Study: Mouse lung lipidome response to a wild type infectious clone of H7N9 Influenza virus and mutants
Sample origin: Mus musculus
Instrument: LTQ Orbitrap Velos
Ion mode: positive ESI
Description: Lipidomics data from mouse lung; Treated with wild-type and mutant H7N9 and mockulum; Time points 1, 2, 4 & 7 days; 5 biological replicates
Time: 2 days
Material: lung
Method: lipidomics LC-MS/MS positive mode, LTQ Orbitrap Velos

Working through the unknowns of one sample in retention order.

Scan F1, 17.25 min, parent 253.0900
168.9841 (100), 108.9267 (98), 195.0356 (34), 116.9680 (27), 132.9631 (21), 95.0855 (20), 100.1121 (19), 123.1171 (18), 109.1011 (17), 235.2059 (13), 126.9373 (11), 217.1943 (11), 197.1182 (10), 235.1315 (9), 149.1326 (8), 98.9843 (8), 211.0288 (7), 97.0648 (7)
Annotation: Small ions: 149.1326 C11H17+, 123.1171 C9H15+, 109.1011 C8H13+, 97.0648 C6H9O+, 95.0855 C7H11+. Formula: undetermined. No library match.

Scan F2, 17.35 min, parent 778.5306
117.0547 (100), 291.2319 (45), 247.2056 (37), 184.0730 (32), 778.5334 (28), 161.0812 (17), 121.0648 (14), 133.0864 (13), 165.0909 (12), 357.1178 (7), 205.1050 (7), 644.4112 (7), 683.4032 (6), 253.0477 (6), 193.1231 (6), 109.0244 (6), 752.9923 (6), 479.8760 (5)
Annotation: Small ions: 161.0812 C7H13O4+, 133.0864 C6H13O3+, 121.0648 C8H9O+, 117.0547 C5H9O3+. Formula: undetermined. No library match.

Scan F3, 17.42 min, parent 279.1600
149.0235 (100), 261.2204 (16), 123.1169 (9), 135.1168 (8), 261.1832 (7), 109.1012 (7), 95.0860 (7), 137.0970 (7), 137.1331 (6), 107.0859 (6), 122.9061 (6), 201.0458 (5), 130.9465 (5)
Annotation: Ion C16H23O4+, likely [M+H]+ of C16H22O4; structure open. Likely class: Benzene and substituted derivatives.
Candidates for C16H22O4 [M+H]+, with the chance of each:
Dibutyl phthalate, CCCCOC(=O)c1ccccc1C(=O)OCCCC: 0.30
Diisobutyl phthalate, CC(C)COC(=O)c1ccccc1C(=O)OCC(C)C: 0.07
MEHP, CCCCC(CC)COC(=O)c1ccccc1C(=O)O: 0.05
none of these: 0.58
Peaks:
95.0860 C7H11+
107.0859 C8H11+
109.1012 C8H13+
123.1169 C9H15+
135.1168 C10H15+
137.0970 C9H13O+
137.1331 C10H17+
149.0235 C8H5O3+

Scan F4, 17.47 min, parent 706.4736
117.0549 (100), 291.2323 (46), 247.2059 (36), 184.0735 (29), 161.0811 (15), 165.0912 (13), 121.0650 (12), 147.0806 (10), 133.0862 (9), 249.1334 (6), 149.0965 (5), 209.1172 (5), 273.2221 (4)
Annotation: Ion C36H68NO12+, likely [M+NH4]+ of C36H64O12; structure open.
Candidates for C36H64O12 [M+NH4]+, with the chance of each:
CCCCCCCCCc1ccc(OCCOCCOCCOCCOCCOCCOCCOCCOCCOCC(=O)OC)cc1: 0.51
CCCCCCCCCc1ccc(OCCOCCOCCOCCOCCOCCOCCOCCOCCOCCC(=O)O)cc1: 0.11
none of these: 0.38
Peaks:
117.0549 C5H9O3+
121.0650 C8H9O+
133.0862 C6H13O3+
147.0806 C10H11O+
149.0965 C10H13O+
161.0811 C7H13O4+
165.0912 C10H13O2+
184.0735 C9H12O4+•
209.1172 C12H17O3+
247.2059 C17H27O+
249.1334 C11H21O6+
273.2221 C19H29O+
291.2323 C19H31O2+

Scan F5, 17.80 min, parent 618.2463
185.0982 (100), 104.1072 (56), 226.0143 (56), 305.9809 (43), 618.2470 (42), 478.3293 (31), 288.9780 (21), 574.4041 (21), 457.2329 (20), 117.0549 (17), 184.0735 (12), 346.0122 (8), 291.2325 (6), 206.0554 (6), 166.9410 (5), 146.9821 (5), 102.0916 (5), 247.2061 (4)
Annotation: Small ions: 117.0549 C5H9O3+, 104.1072 C5H14NO+. Commonly read as 104.1072 (choline), though other structures fit. Formula: undetermined. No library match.

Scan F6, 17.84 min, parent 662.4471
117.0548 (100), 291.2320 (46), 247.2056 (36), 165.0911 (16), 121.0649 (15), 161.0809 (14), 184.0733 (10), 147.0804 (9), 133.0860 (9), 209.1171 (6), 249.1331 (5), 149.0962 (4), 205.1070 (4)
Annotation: [M+NH4]+ of C34H60O11; a weak lead is CCCCCCCCCc1ccc(OCCOCCOCCOCCOCCOCCOCCOCCOCC(=O)OC)cc1 or something close to it.
Candidates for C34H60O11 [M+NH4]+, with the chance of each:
CCCCCCCCCc1ccc(OCCOCCOCCOCCOCCOCCOCCOCCOCC(=O)OC)cc1: 0.32
CCCCCCCCCc1ccc(OCCOCCOCCOCCOCCOCCOCCOCCOCCC(=O)O)cc1: 0.17
none of these: 0.51
Peaks:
117.0548 C5H9O3+
121.0649 C8H9O+
133.0860 C6H13O3+
147.0804 C10H11O+
149.0962 C10H13O+
161.0809 C7H13O4+
165.0911 C10H13O2+
205.1070 C9H17O5+
209.1171 C12H17O3+
247.2056 C17H27O+
249.1331 C11H21O6+
291.2320 C19H31O2+

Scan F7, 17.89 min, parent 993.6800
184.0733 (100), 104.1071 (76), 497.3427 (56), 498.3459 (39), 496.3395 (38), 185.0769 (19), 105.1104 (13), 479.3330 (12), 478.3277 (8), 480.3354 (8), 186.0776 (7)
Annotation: Best ion formula, uncertain: C48H101N2O14P2+. The selected precursor is its M+2 isotope peak.

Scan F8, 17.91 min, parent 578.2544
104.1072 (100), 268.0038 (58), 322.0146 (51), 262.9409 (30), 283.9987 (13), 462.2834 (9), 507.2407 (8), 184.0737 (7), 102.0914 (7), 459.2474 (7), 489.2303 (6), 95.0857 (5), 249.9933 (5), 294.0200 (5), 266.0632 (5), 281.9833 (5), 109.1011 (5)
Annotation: Small ions: 104.1072 C5H14NO+, 102.0914 C5H12NO+, 95.0857 C7H11+. Commonly read as 104.1072 (choline), though other structures fit. Formula: undetermined. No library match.

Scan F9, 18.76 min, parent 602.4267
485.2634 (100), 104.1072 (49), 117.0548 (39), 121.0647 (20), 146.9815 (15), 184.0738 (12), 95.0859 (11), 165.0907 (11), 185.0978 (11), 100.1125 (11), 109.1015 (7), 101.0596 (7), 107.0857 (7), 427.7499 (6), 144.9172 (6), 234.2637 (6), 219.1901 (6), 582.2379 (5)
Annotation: Small ions: 117.0548 C5H9O3+, 109.1015 C8H13+, 107.0857 C8H11+, 104.1072 C5H14NO+, 100.1125 C6H14N+, 95.0859 C7H11+. Commonly read as 104.1072 (choline), though other structures fit. Formula: undetermined. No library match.

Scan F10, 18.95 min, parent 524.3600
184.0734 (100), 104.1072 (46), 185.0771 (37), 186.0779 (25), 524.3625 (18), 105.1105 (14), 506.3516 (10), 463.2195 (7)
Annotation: Best ion formula, uncertain: C26H53NO7P+. The selected precursor is its M+2 isotope peak.

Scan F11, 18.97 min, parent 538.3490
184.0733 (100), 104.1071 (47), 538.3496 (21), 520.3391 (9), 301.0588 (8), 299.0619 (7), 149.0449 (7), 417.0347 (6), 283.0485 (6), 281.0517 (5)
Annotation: Probably LPC 18:1;O, C26H52NO8P, as [M+H]+.
Peaks:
104.1071 C5H14NO+
149.0449 C5H9O5+
184.0733 C5H15NO4P+
520.3391 C26H51NO7P+ loss of H2O
538.3496 C26H53NO8P+ (precursor)

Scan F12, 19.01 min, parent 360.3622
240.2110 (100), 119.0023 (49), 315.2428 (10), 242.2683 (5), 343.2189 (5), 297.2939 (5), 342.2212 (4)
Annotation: Composition C25H46N+; not identified further. A better scan would help confirm this. Much of the strong signal is not assigned to this ion.

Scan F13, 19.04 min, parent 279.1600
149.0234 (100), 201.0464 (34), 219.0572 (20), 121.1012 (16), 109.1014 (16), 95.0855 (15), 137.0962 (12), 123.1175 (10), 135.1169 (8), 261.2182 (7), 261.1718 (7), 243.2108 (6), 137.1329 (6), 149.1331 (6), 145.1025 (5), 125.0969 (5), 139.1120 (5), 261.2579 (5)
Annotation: Best ion formula, uncertain: C16H23O4+.
Peaks:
95.0855 C7H11+
109.1014 C8H13+
121.1012 C9H13+
123.1175 C9H15+
125.0969 C8H13O+
135.1169 C10H15+
137.0962 C9H13O+
137.1329 C10H17+
139.1120 C9H15O+
149.0234 C8H5O3+
149.1331 C11H17+

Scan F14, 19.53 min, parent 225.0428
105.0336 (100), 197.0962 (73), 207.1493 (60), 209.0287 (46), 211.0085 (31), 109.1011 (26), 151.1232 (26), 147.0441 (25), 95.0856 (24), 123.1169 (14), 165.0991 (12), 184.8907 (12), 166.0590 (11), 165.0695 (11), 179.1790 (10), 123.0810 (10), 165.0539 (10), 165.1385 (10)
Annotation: Formula: undetermined. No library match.

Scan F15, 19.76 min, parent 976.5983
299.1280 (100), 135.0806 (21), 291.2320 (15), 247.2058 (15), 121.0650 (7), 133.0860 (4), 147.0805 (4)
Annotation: Small ions: 135.0806 C9H11O+, 121.0650 C8H9O+. Formula: undetermined. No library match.

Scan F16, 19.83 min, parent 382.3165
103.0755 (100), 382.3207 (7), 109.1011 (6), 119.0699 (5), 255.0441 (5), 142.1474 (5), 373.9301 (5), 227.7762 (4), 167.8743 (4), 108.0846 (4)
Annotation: Small ions: 119.0699 C5H11O3+, 109.1011 C8H13+, 103.0755 C5H11O2+. Formula: undetermined. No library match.

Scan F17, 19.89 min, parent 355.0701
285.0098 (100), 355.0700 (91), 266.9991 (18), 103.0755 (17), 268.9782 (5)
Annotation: Reads as siloxane background ion.

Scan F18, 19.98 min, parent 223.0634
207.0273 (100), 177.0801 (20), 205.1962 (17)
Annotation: Reads as siloxane background ion. A better scan would help confirm this.

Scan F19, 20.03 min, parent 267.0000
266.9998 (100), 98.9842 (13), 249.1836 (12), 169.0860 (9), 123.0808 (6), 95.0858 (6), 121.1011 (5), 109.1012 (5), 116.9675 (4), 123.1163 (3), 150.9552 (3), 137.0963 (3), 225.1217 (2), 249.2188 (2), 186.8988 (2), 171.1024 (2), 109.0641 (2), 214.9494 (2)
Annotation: Formula: undetermined. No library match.

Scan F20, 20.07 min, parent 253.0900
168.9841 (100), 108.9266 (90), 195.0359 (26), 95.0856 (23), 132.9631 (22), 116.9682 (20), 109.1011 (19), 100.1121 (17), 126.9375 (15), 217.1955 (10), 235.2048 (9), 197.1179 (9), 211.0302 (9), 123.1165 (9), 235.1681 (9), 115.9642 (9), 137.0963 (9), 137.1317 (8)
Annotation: Small ions: 137.0963 C9H13O+, 123.1165 C9H15+, 109.1011 C8H13+, 95.0856 C7H11+. Formula: undetermined. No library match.

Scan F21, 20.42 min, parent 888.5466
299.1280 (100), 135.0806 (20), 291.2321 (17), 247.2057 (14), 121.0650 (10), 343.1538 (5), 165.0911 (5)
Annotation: Small ions: 135.0806 C9H11O+, 121.0650 C8H9O+. Formula: undetermined. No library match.

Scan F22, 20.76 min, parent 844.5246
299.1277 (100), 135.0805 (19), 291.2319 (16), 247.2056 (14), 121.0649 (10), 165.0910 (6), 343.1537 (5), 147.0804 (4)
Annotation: Small ions: 135.0805 C9H11O+, 121.0649 C8H9O+. Formula: undetermined. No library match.

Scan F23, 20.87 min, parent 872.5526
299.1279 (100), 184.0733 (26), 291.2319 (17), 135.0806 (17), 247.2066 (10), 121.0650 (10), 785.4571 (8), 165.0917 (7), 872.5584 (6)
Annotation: Small ions: 165.0917 C10H13O2+, 135.0806 C9H11O+, 121.0650 C8H9O+. Formula: undetermined. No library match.

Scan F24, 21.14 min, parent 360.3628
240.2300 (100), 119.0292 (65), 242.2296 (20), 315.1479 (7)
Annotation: Composition C25H46N+; not identified further. A better scan would help confirm this. Much of the strong signal is not assigned to this ion.

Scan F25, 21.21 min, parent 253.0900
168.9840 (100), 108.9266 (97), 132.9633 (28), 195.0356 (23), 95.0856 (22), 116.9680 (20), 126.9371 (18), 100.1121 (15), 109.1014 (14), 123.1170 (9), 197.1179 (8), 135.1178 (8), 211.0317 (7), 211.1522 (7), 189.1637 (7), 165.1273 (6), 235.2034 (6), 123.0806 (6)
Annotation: Small ions: 135.1178 C10H15+, 123.1170 C9H15+, 123.0806 C8H11O+, 109.1014 C8H13+, 95.0856 C7H11+. Formula: undetermined. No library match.
